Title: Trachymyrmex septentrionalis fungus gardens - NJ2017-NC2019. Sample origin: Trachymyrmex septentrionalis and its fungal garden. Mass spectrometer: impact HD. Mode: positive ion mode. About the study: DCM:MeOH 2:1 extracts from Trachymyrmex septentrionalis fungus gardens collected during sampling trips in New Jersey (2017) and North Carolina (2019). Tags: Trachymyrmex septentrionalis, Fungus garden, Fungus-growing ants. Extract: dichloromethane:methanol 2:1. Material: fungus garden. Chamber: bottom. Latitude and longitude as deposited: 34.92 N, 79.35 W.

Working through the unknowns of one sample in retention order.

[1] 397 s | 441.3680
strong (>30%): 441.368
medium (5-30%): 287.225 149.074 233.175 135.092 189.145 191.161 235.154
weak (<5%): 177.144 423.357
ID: Neutral losses: H2O to 423.357.

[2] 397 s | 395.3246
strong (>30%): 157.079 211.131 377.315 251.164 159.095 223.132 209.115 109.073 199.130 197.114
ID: No annotation.

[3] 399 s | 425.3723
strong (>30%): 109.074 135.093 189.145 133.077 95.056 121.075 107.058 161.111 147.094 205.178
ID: Unknown.

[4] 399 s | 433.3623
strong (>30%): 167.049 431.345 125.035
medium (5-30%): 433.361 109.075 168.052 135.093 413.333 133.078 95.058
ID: Small ions: 125.035 C5H5N2O2+.

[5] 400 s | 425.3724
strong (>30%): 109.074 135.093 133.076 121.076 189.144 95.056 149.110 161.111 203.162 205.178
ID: Small ions: 121.076 C7H9N2+.

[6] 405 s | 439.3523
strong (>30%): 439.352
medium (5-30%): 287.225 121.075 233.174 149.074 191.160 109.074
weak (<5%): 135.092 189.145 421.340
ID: Neutral losses: H2O to 421.340. Small ions: 135.092 C8H11N2+.

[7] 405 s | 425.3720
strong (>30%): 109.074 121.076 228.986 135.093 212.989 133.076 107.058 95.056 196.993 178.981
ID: Small ions: 121.076 C7H9N2+.

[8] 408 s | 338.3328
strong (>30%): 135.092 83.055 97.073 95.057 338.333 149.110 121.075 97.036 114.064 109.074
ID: No confident match or formula.

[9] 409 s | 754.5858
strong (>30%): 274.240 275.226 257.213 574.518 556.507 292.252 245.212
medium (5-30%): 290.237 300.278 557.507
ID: Unassigned.

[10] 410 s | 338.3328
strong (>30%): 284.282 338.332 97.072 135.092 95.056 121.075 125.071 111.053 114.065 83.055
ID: Small ions: 125.071 C6H9N2O+.

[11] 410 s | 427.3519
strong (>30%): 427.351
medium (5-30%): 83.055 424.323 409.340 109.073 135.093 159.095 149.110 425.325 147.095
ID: Neutral losses: H2O to 409.340.

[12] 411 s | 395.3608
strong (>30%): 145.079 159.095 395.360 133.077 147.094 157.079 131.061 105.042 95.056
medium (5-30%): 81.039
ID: Unassigned.

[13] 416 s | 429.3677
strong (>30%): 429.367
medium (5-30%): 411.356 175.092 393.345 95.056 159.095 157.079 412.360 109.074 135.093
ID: Neutral losses: H2O to 411.356.

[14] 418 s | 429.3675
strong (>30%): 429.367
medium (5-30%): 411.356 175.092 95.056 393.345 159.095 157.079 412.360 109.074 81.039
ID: Neutral losses: H2O to 411.356, 2 H2O to 393.345.

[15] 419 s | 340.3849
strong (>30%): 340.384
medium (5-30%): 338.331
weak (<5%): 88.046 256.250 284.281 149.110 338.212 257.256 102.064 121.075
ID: Not annotated.

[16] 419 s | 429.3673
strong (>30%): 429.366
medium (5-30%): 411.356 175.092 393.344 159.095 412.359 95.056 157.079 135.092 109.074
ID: Neutral losses: H2O to 411.356.

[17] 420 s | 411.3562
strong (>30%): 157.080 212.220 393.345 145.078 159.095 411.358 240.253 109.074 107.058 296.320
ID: Neutral losses: H2O to 393.345.

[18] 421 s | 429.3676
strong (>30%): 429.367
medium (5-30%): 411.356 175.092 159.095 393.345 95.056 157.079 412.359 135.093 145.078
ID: Neutral losses: H2O to 411.356, 2 H2O to 393.345.

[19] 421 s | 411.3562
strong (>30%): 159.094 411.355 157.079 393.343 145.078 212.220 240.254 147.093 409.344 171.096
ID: No confident match or formula.

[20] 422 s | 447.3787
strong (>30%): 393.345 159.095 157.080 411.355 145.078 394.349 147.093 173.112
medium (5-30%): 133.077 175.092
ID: Neutral losses: 3 H2O to 393.345.

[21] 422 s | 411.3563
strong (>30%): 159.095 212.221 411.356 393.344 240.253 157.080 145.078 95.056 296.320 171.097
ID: Neutral losses: H2O to 393.344.

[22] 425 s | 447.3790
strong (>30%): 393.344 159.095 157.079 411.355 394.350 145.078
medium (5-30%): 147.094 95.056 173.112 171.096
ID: Not annotated.

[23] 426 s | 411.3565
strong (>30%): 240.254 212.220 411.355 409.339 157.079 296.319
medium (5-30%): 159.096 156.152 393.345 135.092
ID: Neutral losses: H2O to 393.345.

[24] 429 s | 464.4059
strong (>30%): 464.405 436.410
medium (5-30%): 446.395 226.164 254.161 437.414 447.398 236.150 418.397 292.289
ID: Neutral losses: H2O to 446.395, CO to 436.410.

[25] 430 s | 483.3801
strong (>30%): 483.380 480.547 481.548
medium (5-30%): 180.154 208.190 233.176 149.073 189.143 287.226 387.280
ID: Unassigned.

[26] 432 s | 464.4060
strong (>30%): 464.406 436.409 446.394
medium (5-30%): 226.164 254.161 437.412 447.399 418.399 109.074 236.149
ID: Neutral losses: H2O to 446.394, CO to 436.409, CH2O2 to 418.399.

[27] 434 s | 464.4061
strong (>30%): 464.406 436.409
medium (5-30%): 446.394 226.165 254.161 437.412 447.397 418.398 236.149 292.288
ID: Neutral losses: H2O to 446.394, CO to 436.409.

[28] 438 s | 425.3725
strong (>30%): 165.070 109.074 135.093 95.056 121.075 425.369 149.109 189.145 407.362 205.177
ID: Neutral losses: H2O to 407.362.

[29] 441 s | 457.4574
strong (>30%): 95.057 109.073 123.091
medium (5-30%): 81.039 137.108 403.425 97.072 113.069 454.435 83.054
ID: Neutral losses: 3 H2O to 403.425. Small ions: 123.091 C7H11N2+.

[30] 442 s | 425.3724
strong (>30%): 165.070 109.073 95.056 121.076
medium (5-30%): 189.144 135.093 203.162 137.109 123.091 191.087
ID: Small ions: 121.076 C7H9N2+.
